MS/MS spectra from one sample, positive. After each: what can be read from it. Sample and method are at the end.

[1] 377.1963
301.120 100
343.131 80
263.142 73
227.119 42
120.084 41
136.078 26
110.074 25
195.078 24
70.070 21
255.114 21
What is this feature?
C16H29N2O8+; most likely C16H28N2O8 as [M+H]+. No structure assigned. This scan alone may not settle the call. Eluted at 3.0 min.
Annotated peaks: 136.078 = C8H10NO+; 195.078 = C9H11N2O3+ (C7H18O5 lost); 227.119 = C14H15N2O+ (C2H14O7 lost); 263.142 = C14H19N2O3+ (C2H10O5 lost)

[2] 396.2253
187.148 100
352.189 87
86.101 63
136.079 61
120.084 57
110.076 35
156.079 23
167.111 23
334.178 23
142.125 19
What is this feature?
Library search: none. No confident formula. Small ions: 142.125 C8H16NO+. Eluted at 3.0 min.

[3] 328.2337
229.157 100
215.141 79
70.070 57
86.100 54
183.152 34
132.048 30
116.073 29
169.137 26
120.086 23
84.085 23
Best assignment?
Best ion formula, uncertain: C14H34NO7+. The call may need more than this one scan. Some main peaks are unassigned, so the spectrum may be mixed. Eluted at 3.0 min.

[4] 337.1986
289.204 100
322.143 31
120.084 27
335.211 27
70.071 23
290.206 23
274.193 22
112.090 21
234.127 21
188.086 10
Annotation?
Probably not a sample metabolite as such: calcium adduct ion, CaC14H35NO3S+. Eluted at 3.1 min.

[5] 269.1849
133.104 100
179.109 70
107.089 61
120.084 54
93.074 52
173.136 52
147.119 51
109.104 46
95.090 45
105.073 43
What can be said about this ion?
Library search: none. No confident formula. Eluted at 3.1 min.

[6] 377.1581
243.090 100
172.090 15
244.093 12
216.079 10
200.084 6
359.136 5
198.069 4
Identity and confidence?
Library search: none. Candidate ion formulas, none certain: C15H25N2O9+ (90% of fragment height). Eluted at 3.2 min.

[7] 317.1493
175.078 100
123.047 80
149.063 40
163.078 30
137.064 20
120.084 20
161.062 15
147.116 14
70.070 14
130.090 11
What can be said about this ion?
Best ion formula, uncertain: C15H22N2NaO4+. This ion alone may not settle the call. Some main peaks are unassigned, so the spectrum may be mixed. Eluted at 3.2 min.

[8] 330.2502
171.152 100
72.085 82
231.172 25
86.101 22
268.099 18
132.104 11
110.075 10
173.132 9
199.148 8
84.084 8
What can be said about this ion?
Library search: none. No confident formula. Small ions: 132.104 C6H14NO2+. Eluted at 3.2 min.

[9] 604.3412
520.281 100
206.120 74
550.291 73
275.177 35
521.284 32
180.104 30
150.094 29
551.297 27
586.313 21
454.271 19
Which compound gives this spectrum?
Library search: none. Candidate ion formulas, none certain: C35H46N3O6+ (91% of fragment height). Eluted at 3.4 min.

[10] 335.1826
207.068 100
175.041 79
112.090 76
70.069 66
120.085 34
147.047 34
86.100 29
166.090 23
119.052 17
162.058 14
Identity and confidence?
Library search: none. No confident formula. Eluted at 3.4 min.

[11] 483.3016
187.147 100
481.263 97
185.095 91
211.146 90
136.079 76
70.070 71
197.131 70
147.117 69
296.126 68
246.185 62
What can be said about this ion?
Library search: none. No confident formula. Eluted at 3.4 min.

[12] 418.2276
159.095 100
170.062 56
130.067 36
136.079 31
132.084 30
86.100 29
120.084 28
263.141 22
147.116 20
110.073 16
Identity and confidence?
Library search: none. No confident formula. Eluted at 3.5 min.

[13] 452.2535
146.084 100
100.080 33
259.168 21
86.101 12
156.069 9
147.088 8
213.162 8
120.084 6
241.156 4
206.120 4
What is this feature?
Best ion formula, uncertain: C20H38NO10+. The call may need more than this one scan. Some main peaks are unassigned, so the spectrum may be mixed. Eluted at 3.6 min.

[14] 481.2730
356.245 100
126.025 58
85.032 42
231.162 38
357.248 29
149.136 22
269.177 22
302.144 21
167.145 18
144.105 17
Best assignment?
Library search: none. No confident formula. Small ions: 167.145 C11H19O+. Eluted at 3.9 min.

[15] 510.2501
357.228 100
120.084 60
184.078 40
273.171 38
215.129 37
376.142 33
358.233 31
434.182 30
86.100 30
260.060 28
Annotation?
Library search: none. Candidate ion formulas, none certain: C26H40NO7S+ (87% of fragment height). Eluted at 3.9 min.

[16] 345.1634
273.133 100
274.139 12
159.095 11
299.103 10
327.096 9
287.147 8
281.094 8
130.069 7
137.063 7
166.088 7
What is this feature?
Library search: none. Candidate ion formulas, none certain: C19H25N2O2S+ (66% of fragment height). Eluted at 3.9 min.

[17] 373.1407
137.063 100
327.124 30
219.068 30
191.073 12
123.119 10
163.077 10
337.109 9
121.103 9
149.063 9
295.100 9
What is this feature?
Probably not a sample metabolite as such: calcium adduct ion, CaC12H29O10+. Eluted at 4.1 min.

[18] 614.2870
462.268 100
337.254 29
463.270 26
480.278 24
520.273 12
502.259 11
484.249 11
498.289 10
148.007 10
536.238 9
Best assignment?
[M+NH4]+ of C26H45NO10S2; a weak lead is 3-Sulfocholyltaurine, CC(CCC(=O)NCCS(=O)(=O)O)C1CCC2C3C(O)CC4CC(OS(=O)(=O)O)CCC4(C)C3CC(O)C12C or something close to it. Likely class: Steroids and steroid derivatives. The selected precursor is its M+1 isotope peak. Eluted at 4.1 min.

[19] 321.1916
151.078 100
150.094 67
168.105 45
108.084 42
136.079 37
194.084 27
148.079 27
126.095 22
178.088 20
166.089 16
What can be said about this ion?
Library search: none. No confident formula. Small ions: 168.105 C9H14NO2+. Eluted at 4.2 min.

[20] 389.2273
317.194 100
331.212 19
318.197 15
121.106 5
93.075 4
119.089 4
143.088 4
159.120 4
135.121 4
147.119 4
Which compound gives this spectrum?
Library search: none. Candidate ion formulas, none certain: C22H33N2O2S+ (73% of fragment height). Eluted at 4.2 min.

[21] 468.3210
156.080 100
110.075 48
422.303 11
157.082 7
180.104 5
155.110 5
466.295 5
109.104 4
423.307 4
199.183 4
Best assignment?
[M+H]+ of C28H41N3O3; a weak lead is CCC=CCC=CCC=CCC=CCC=CCCCCCC(=O)NC(Cc1ncc[nH]1)C(=O)O or something close to it. This scan alone may not settle the call. Eluted at 4.3 min.
Possible structures for C28H41N3O3 [M+H]+ (probability): CCC=CCC=CCC=CCC=CCC=CCCCCCC(=O)NC(Cc1ncc[nH]1)C(=O)O 0.15; none of these 0.85
Annotated peaks: 180.104 = C10H14NO2+

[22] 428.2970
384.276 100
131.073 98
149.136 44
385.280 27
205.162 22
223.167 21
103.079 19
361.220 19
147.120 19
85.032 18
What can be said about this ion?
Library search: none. No confident formula. Eluted at 4.3 min.

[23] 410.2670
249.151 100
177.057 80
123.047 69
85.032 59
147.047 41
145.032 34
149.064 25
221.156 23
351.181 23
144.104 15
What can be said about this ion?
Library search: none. No confident formula. Small ions: 144.104 C7H14NO2+. Eluted at 4.3 min.

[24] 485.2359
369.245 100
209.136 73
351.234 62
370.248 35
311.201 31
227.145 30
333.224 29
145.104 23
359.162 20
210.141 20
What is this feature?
Best ion formula, uncertain: C24H38O8P+. Some main peaks are unassigned, so the spectrum may be mixed. Eluted at 4.5 min.

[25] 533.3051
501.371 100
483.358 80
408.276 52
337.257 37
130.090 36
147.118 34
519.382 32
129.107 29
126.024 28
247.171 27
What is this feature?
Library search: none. No confident formula. Eluted at 4.5 min.

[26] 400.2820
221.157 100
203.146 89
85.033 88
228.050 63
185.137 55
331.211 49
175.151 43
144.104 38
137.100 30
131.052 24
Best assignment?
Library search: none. No confident formula. Small ions: 144.104 C7H14NO2+. Eluted at 4.7 min.

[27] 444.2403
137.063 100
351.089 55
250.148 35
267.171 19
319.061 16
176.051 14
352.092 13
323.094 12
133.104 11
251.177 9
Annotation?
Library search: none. No confident formula. Eluted at 4.7 min.

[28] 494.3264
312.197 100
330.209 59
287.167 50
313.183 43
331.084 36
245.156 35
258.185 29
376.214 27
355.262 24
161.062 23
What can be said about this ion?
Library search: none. No confident formula. Eluted at 4.8 min.

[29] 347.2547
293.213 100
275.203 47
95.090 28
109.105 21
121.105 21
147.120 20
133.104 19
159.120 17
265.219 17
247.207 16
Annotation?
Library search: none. No confident formula. Eluted at 4.8 min.

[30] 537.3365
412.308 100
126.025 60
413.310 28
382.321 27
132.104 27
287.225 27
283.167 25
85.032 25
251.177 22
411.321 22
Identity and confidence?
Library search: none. Candidate ion formulas, none certain: C29H49N2O5S+ (74% of fragment height). Eluted at 4.8 min.

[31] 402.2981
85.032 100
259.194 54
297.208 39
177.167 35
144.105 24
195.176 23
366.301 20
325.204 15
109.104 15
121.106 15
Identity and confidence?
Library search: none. No confident formula. Eluted at 4.9 min.

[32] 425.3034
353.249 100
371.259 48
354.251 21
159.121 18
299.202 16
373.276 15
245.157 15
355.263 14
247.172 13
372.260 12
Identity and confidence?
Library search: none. No confident formula. Eluted at 4.9 min.

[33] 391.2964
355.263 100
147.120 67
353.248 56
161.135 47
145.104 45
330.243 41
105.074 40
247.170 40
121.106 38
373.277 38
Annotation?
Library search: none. No confident formula. Eluted at 4.9 min.

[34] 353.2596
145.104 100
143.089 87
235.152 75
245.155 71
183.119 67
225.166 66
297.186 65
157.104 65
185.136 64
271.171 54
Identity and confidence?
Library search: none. No confident formula. Eluted at 5.1 min.

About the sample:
Organism or sample type: Mus musculus
Instrument: impact
This injection: latitude and longitude as deposited: 32.84 N, 117.26 W; material: feces; infection phase: post; treatment: Trypanosoma cruzi infection (CL+Luc); time: day 7 post-infection; method: LC-MS C18 positive ESI, maXis Impact; extract: 50% methanol; health: Chagas disease (infected)
